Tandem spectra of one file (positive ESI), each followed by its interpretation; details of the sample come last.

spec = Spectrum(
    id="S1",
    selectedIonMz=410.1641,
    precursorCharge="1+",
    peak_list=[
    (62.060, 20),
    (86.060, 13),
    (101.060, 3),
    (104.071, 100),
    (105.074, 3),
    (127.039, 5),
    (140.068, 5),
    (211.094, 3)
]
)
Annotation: Low-mass fragments fit 104.071 C4H10NO2+, 86.060 C4H8NO+, 62.060 C2H8NO+. Ranked ion formulas (unconfirmed): C20H28NO6S+ 0.25. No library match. RT = 33 s

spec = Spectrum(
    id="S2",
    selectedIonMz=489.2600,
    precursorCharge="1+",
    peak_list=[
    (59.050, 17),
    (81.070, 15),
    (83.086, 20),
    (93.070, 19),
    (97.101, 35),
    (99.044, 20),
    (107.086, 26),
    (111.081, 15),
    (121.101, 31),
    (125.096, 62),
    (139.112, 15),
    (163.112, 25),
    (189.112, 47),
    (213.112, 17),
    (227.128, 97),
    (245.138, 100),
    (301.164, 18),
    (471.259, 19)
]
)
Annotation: Low-mass fragments fit 163.112 C11H15O+, 139.112 C9H15O+, 121.101 C9H13+, 107.086 C8H11+, 97.101 C7H13+, 93.070 C7H9+, 83.086 C6H11+, 81.070 C6H9+, 59.050 C3H7O+. Ranked ion formulas (unconfirmed): C24H42O8P+ 0.18; C26H37N2O7+ 0.15. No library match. RT = 179 s

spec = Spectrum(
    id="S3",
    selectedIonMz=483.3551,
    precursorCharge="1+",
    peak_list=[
    (59.050, 100, "C3H7O+"),
    (71.050, 14, "C4H7O+"),
    (81.070, 9, "C6H9+"),
    (93.070, 10, "C7H9+"),
    (95.085, 9, "C7H11+"),
    (97.065, 9, "C6H9O+"),
    (99.044, 41, "C5H7O2+"),
    (107.086, 12, "C8H11+"),
    (109.065, 11, "C7H9O+"),
    (117.091, 28, "C6H13O2+"),
    (123.042, 21),
    (123.080, 11),
    (125.096, 12, "C8H13O+"),
    (137.096, 10, "C9H13O+"),
    (149.096, 10, "C10H13O+"),
    (153.091, 9, "C9H13O2+"),
    (165.092, 13, "C10H13O2+"),
    (183.102, 14, "C10H15O3+")
]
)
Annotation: Tentatively PPG (8), CC(O)COC(C)COC(C)COC(C)COC(C)COC(C)COC(C)COC(C)CO (C24H50O9, [M+H]+). A better scan would help confirm this. Estimated probability 0.68. RT = 187 s.
Chance of each structure for C24H50O9 [M+H]+: PPG (8), CC(O)COC(C)COC(C)COC(C)COC(C)COC(C)COC(C)COC(C)CO (0.68); something else (0.32)

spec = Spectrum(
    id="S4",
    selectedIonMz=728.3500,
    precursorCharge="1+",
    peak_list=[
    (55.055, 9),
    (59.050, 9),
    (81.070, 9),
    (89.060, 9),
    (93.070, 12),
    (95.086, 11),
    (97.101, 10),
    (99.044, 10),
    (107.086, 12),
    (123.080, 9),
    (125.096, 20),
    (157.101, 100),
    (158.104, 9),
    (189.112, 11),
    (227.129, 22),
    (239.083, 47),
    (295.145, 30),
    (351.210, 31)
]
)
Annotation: Low-mass fragments fit 157.101 C12H13+, 107.086 C8H11+, 99.044 C5H7O2+, 97.101 C7H13+, 95.086 C7H11+, 93.070 C7H9+, 89.060 C4H9O2+, 81.070 C6H9+, 59.050 C3H7O+, 55.055 C4H7+. No confident formula. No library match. RT = 234 s

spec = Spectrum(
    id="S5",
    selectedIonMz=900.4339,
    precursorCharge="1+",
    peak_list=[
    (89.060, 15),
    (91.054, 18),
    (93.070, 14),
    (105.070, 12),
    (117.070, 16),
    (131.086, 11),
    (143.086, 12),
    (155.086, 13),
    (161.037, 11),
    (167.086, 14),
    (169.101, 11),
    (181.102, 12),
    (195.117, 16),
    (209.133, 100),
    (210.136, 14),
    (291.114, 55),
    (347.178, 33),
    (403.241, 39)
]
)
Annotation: Low-mass fragments fit 169.101 C13H13+, 155.086 C12H11+, 143.086 C11H11+, 131.086 C10H11+, 117.070 C9H9+, 105.070 C8H9+, 93.070 C7H9+, 91.054 C7H7+, 89.060 C4H9O2+. Commonly read as 91.054 (benzyl or tropylium), 89.060 (polyethylene glycol unit), though other structures fit. No confident formula. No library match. RT = 242 s

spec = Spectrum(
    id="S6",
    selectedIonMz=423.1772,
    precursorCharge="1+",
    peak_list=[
    (57.070, 20, "C4H9+"),
    (71.086, 20, "C5H11+"),
    (81.070, 2),
    (85.101, 16, "C6H13+"),
    (89.060, 57),
    (95.086, 2, "C7H11+"),
    (97.101, 3, "C7H13+"),
    (99.117, 3, "C7H15+"),
    (109.065, 2),
    (133.086, 35),
    (151.097, 3, "C6H15O4+"),
    (177.113, 6),
    (180.990, 3),
    (239.149, 19),
    (301.141, 22, "C16H22NaO4+"),
    (302.144, 4),
    (407.337, 16),
    (423.178, 100, "precursor")
]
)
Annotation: Likely formula C23H28O6 ([M+Na]+, ion C23H28NaO6+). Likely class: Benzene and substituted derivatives. This ion alone may not settle the call. Estimated probability 0.81. RT = 268 s

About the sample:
Organism or sample type: Homo sapiens
Mass spectrometer: Q Exactive
Sample: material: oral cavity swab; method: C18 reverse phase, positive ESI, Q Exactive; time: day 1; extract: ethanol-water (9:1)
Accession: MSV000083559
